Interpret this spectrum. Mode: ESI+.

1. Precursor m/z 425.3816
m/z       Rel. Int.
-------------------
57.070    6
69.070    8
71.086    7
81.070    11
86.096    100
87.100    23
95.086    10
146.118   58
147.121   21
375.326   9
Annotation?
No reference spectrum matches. No formula scored well. Low-mass fragments fit 146.118 C7H16NO2+, 95.086 C7H11+, 86.096 C5H12N+, 81.070 C6H9+, 71.086 C5H11+, 69.070 C5H9+, 57.070 C4H9+. Possible markers: 86.096 (leucine or isoleucine immonium). tR 9.6 min.

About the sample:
Organism: Ruegeria arenilitoris
Mass spectrometer: Q Exactive Plus
Preparation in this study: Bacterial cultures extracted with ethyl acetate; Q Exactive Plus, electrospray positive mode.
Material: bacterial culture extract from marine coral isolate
Extract: ethyl acetate
Method: Q Exactive Plus, positive ESI
Data set: 18 Bacterial Strains 03092020
Accession: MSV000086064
